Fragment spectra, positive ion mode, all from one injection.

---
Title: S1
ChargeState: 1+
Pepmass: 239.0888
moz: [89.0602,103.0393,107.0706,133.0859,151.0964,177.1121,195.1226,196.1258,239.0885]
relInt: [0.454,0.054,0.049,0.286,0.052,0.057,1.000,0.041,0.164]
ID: Composition C10H16NaO5+; not identified further. A better scan would help confirm this. Some main peaks are unassigned, so the spectrum may be mixed. RT = 48 s

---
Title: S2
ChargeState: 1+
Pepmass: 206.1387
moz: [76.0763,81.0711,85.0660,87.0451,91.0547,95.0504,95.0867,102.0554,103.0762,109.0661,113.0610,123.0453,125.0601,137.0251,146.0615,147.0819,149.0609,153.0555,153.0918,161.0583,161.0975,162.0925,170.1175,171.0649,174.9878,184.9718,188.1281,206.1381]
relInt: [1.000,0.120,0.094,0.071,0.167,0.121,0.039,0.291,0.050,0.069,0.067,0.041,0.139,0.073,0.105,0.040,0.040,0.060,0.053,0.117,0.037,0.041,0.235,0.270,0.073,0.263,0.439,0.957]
annotation: ["C3H10NO+",null,null,"C4H7O2+","C7H7+",null,null,"C4H8NO2+","C5H11O2+",null,null,null,"C7H9O2+ (C2H11NO2 lost)",null,null,null,null,null,"C9H13O2+ (2 H2O + NH3 lost)",null,null,null,"C9H16NO2+ (2 H2O lost)",null,null,null,"C9H18NO3+ (H2O lost)","C9H20NO4+ precursor"]
ID: Tentatively Dexpanthenol, CC(C)(CO)C(O)C(=O)NCCCO or a related isomer (C9H19NO4, [M+H]+). A better scan would help confirm this. Confidence 0.62. RT = 47 s.
Candidates for C9H19NO4 [M+H]+, with the chance of each: Dexpanthenol, CC(C)(CO)C(O)C(=O)NCCCO 0.23 | other 0.77

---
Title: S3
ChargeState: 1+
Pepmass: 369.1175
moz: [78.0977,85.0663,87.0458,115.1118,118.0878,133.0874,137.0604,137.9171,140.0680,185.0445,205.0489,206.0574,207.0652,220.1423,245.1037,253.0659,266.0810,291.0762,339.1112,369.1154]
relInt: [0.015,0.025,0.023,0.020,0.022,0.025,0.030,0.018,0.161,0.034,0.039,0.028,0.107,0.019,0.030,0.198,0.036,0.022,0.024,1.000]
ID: Tentative composition C15H22NaO9+. RT = 43 s

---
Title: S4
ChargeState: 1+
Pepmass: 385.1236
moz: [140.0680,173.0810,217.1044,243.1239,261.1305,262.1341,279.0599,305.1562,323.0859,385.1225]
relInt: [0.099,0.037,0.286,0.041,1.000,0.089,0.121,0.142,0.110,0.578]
annotation: [null,null,"C8H18NaO5+",null,"C10H22NaO6+",null,"C8H17NaO7P+",null,"C10H21NaO8P+ (C2H6O2 lost)","C12H27NaO10P+ precursor"]
ID: [M+Na]+ of C12H27O10P; best candidate, uncertain: hexaethylene glycol monophosphate, O=P(O)(O)OCCOCCOCCOCCOCCOCCO. Confidence 0.63. RT = 40 s.
Candidates for C12H27O10P [M+Na]+, with the chance of each: hexaethylene glycol monophosphate, O=P(O)(O)OCCOCCOCCOCCOCCOCCO 0.63 | other 0.37

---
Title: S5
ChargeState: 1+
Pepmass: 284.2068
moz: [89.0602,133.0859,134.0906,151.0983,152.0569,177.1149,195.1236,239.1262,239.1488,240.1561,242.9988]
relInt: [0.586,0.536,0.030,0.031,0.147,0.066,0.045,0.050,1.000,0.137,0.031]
annotation: ["C4H9O2+",null,null,null,null,null,"C8H19O5+ (C4H11NO lost)",null,"C10H23O6+ (C2H7N lost)",null,null]
ID: Likely formula C12H26O6 ([M+NH4]+, ion C12H30NO6+). A better scan would help confirm this. Confidence 0.79. RT = 46 s.
Candidates for C12H26O6 [M+NH4]+, with the chance of each: 3,6,9,12,15-Pentaoxaheptadecan-1-ol, CCOCCOCCOCCOCCOCCO 0.25 | other 0.75

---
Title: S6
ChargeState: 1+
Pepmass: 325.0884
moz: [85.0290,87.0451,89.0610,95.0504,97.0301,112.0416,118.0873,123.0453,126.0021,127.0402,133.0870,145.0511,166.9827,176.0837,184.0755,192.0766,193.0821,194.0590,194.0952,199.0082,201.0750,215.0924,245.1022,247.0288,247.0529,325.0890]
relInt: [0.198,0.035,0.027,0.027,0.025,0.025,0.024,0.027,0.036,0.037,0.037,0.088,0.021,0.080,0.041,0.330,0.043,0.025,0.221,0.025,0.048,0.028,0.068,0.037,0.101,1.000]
annotation: ["C4H5O2+","C4H7O2+",null,null,null,null,null,null,null,null,null,null,"C3H3O8+","C11H12O2+•",null,null,null,null,null,null,"C9H13O5+","C10H15O5+","C11H17O6+ (C2HNaO2 lost)",null,null,"C13H18NaO8+ precursor"]
ID: Tentative composition C13H18NaO8+. A better scan would help confirm this. Confidence 0.79. RT = 41 s

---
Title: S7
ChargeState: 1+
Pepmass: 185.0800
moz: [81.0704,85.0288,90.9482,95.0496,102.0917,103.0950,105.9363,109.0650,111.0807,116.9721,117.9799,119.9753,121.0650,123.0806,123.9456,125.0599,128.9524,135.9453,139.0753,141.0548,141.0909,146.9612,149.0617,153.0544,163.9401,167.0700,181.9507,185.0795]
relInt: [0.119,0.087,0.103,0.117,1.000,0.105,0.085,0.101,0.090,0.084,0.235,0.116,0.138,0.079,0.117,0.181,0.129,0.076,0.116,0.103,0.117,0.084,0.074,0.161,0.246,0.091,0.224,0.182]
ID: Composition C9H13O4+; not identified further. A better scan would help confirm this. Some main peaks are unassigned, so the spectrum may be mixed. RT = 46 s

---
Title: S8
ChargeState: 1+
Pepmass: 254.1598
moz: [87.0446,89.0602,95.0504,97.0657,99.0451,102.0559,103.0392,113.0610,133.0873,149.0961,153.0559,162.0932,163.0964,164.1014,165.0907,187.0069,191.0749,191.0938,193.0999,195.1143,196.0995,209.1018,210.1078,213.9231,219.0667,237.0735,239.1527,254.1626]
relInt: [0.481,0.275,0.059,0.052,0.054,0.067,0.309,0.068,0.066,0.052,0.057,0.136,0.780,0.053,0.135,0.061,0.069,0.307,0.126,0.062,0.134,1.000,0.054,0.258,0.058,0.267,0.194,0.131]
annotation: ["C4H7O2+","C4H9O2+",null,"C6H9O+","C5H7O2+",null,"C4H7O3+",null,null,null,null,null,"C7H15O4+ (C3H9NO2 lost)",null,"C10H13O2+ (H11NO4 lost)",null,null,null,null,null,null,"C8H17O6+ (C2H7N lost)",null,null,null,null,null,"C10H24NO6+ precursor"]
ID: Likely formula C10H20O6 ([M+NH4]+, ion C10H24NO6+). Confidence 0.77. RT = 40 s

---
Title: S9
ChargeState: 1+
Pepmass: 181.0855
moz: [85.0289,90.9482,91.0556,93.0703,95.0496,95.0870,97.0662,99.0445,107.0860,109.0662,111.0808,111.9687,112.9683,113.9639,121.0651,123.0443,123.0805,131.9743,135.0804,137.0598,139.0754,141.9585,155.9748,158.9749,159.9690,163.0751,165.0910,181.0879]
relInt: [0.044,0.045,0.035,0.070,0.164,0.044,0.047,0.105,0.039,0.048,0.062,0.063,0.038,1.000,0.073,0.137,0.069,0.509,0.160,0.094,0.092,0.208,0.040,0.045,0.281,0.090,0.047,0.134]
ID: Tentative composition C10H13O3+. Some main peaks are unassigned, so the spectrum may be mixed. RT = 47 s

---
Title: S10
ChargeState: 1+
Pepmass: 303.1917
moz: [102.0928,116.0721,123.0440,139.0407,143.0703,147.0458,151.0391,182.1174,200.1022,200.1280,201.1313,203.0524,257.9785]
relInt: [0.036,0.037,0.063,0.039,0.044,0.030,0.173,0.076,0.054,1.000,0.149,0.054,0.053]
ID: Ranked ion formulas (unconfirmed): C14H27N2O5+, score 0.17. Low-mass fragments fit 123.0440 C7H7O2+. RT = 47 s

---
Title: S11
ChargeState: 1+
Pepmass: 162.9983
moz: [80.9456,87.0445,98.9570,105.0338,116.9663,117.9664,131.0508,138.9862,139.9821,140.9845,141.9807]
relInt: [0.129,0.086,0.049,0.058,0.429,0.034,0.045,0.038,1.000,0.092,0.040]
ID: Likely inorganic or metal-containing ion. Confidence 0.80. RT = 43 s

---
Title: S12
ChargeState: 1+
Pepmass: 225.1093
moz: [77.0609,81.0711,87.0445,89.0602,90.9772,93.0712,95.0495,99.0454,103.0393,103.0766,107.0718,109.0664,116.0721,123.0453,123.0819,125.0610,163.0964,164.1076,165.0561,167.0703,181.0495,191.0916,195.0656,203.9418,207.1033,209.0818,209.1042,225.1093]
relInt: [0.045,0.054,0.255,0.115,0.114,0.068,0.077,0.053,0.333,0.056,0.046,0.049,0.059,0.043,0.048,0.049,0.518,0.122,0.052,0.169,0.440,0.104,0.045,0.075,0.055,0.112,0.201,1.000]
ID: Tentative composition C10H18NaO4+. A better scan would help confirm this. RT = 48 s

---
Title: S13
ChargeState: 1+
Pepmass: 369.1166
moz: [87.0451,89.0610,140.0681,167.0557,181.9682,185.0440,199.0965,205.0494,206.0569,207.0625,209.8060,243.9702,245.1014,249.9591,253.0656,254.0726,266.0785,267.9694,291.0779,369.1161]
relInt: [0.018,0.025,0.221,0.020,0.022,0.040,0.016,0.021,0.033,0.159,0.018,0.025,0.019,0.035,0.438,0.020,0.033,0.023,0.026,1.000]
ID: Tentative composition C15H22NaO9+. RT = 48 s

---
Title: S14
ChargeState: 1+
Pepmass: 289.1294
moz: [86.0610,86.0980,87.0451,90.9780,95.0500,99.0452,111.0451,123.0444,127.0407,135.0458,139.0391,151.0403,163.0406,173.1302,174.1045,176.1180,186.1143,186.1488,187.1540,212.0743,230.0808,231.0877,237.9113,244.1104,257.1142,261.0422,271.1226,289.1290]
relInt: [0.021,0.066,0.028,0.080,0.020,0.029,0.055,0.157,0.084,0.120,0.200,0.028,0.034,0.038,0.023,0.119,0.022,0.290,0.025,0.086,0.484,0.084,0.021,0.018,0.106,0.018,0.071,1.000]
annotation: ["C4H8NO+",null,"C4H7O2+",null,"C6H7O+","C5H7O2+","C6H7O2+","C7H7O2+",null,null,"C7H7O3+",null,null,null,null,"C10H14N3+",null,null,null,null,"C13H12NO3+ (CH5N3 lost)","C11H11N4O2+ (C3H6O lost)",null,null,null,null,null,"C14H17N4O3+ precursor"]
ID: Composition C14H17N4O3+; not identified further. A better scan would help confirm this. Confidence 0.92. RT = 43 s

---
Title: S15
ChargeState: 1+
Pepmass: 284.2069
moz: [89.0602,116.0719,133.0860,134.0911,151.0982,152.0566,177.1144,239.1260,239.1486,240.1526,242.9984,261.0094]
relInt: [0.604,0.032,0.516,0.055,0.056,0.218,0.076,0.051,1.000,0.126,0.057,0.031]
annotation: ["C4H9O2+",null,null,null,null,null,null,null,"C10H23O6+ (C2H7N lost)",null,null,null]
ID: Likely formula C12H26O6 ([M+NH4]+, ion C12H30NO6+). A better scan would help confirm this. Confidence 0.85. RT = 40 s.
Candidates for C12H26O6 [M+NH4]+, with the chance of each: 3,6,9,12,15-Pentaoxaheptadecan-1-ol, CCOCCOCCOCCOCCOCCO 0.44 | other 0.56

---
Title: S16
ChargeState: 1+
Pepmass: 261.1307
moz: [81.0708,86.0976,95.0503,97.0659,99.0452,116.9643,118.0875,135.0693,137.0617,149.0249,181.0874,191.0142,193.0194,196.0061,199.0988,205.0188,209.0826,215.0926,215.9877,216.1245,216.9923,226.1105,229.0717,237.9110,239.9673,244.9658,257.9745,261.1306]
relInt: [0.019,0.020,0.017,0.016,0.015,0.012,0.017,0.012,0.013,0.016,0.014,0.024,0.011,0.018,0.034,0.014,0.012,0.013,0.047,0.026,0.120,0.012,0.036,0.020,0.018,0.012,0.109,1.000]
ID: Unknown. RT = 42 s

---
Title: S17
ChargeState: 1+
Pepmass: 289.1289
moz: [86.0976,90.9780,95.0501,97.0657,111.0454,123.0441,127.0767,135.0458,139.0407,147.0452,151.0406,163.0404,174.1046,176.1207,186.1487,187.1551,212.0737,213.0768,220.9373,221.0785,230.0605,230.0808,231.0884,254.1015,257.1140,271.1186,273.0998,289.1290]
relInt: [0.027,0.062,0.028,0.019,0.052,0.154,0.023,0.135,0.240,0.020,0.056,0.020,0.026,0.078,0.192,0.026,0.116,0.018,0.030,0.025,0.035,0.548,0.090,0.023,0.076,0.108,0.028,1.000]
annotation: [null,null,"C6H7O+",null,null,"C7H7O2+",null,null,null,null,null,null,null,"C12H16O+•",null,null,null,null,null,null,null,"C13H12NO3+ (CH5N3 lost)","C11H11N4O2+ (C3H6O lost)",null,null,"C14H15N4O2+ (H2O lost)",null,"C14H17N4O3+ precursor"]
ID: Composition C14H17N4O3+; not identified further. A better scan would help confirm this. Confidence 0.92. RT = 49 s

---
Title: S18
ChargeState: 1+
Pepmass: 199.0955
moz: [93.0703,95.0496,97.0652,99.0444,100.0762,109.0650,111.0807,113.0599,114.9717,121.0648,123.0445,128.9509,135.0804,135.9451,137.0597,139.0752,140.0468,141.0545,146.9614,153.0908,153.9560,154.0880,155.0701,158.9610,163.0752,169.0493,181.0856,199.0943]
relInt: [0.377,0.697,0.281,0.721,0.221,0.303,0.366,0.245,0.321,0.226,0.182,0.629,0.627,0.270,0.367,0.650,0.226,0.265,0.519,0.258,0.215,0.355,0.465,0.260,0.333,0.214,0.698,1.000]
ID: Precursor loses H2O to 181.0856, 2 H2O to 163.0752, C2H4O2 to 139.0752, CH2O2 + H2O to 135.0804. Low-mass fragments fit 155.0701 C8H11O3+, 141.0545 C7H9O3+, 135.0804 C9H11O+, 123.0445 C7H7O2+, 121.0648 C8H9O+, 113.0599 C6H9O2+, 111.0807 C7H11O+, 109.0650 C7H9O+, 99.0444 C5H7O2+, 97.0652 C6H9O+, 95.0496 C6H7O+, 93.0703 C7H9+. RT = 44 s

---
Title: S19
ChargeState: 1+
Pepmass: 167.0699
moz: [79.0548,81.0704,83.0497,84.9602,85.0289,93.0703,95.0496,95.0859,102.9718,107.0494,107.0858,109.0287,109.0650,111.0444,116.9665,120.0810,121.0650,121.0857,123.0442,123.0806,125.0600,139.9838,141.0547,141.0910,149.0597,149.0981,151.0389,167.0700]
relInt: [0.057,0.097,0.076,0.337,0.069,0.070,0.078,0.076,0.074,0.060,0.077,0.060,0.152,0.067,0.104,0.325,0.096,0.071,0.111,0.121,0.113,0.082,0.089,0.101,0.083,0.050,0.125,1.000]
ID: Precursor loses C2H2O to 125.0600, CO2 to 123.0806, CH2O2 to 121.0650, C3H2O3 to 81.0704. Low-mass fragments fit 141.0547 C7H9O3+, 125.0600 C7H9O2+, 123.0806 C8H11O+, 123.0442 C7H7O2+, 121.0650 C8H9O+, 111.0444 C6H7O2+, 109.0650 C7H9O+, 109.0287 C6H5O2+, 107.0858 C8H11+, 107.0494 C7H7O+, 95.0859 C7H11+, 95.0496 C6H7O+, 93.0703 C7H9+, 85.0289 C4H5O2+, 83.0497 C5H7O+, 81.0704 C6H9+, 79.0548 C6H7+. RT = 49 s

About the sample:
Source given for the study: drinking fountain
Instrument: Q Exactive
Preparation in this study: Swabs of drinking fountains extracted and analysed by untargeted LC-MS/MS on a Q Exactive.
Setting: public drinking fountain
Material: drinking fountain swab
Dataset: Wide MS Course Human Habitat Group 5
Tags: Metabolomics, Meta-metabolimcs
